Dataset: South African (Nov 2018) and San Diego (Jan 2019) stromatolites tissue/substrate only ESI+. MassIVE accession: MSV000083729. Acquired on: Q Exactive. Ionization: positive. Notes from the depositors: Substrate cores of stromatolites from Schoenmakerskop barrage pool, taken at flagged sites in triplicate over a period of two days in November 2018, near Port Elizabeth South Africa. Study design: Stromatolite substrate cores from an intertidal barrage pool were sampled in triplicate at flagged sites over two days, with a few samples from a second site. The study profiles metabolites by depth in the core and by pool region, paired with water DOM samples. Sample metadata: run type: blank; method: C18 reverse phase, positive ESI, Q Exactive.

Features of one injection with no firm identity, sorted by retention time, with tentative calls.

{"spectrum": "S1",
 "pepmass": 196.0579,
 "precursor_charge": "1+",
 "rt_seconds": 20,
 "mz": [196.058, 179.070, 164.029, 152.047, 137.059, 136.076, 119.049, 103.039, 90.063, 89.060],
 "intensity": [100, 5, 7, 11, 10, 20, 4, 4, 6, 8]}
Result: Composition C7H11NNaO4+; not identified further. Another ion of the same compound would help confirm this.

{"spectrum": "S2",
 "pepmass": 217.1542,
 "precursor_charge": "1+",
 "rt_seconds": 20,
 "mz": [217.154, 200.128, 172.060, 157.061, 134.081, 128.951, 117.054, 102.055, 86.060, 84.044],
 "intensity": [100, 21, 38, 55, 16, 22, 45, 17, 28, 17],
 "annotation": ["precursor", "C10H18NO3+ (loss of NH3)", "", "", "C5H12NO3+ (loss of C5H9N)", "", "C5H9O3+", "C4H8NO2+", "C4H8NO+", "C4H6NO+"]}
Result: Best ion formula, uncertain: C10H21N2O3+. A better scan would help confirm this. (p = 0.78)

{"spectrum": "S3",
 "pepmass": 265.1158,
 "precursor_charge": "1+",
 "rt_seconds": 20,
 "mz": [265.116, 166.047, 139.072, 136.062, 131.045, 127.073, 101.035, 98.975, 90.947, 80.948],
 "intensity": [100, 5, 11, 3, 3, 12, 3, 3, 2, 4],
 "annotation": ["precursor", "C6H9NNaO3+ (loss of C5H9NO)", "C6H12NaO2+", "C7H8N2O+•", "C4H7N2O3+", "C5H12NaO2+", "C3H5N2O2+", "", "", ""]}
Result: Best ion formula, uncertain: C11H18N2NaO4+. A better scan would help confirm this. (p = 0.79)

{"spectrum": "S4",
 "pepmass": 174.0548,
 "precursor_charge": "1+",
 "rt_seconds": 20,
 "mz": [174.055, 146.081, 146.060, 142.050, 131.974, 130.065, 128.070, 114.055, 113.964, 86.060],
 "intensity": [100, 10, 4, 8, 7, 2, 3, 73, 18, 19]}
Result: Composition C10H8NO2+; not identified further.

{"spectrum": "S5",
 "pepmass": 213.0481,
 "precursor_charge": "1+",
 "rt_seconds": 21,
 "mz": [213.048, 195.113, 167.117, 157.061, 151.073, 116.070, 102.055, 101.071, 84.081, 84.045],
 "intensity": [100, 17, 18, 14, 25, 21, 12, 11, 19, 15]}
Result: Composition C6H10N2NaO5+; not identified further. Another ion of the same compound would help confirm this.

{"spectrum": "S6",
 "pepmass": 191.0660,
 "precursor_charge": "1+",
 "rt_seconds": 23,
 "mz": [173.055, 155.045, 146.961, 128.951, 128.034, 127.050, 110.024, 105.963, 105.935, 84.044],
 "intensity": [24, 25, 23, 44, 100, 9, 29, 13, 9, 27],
 "annotation": ["C6H9N2O4+ (loss of H2O)", "C6H7N2O3+ (loss of 2 H2O)", "", "", "C5H6NO3+ (loss of CH5NO2)", "C5H7N2O2+ (loss of CH2O2 + H2O)", "C5H4NO2+ (loss of CH7NO3)", "", "", "C4H6NO+"]}
Result: Likely formula C6H10N2O5 ([M+H]+, ion C6H11N2O5+). (p = 0.80)

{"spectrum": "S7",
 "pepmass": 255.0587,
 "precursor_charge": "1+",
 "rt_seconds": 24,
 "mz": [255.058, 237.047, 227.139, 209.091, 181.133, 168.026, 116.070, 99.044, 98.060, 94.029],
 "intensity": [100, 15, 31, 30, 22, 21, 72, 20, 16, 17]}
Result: Neutral losses: H2O to 237.047. By mass alone: 116.070 C5H10NO2+, 99.044 C5H7O2+, 98.060 C5H8NO+, 94.029 C5H4NO+. Formula: undetermined. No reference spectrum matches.

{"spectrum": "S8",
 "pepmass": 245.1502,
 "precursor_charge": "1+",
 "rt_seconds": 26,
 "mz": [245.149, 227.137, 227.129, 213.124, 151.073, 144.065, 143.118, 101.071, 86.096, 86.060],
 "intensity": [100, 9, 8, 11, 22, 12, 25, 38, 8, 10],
 "annotation": ["precursor", "", "", "C10H17N2O3+ (loss of CH4O)", "", "C6H10NO3+", "C7H15N2O+", "C4H9N2O+", "C5H12N+", "C4H8NO+"]}
Result: Best ion formula, uncertain: C11H21N2O4+. Likely class: Carboxylic acids and derivatives. (p = 0.60)
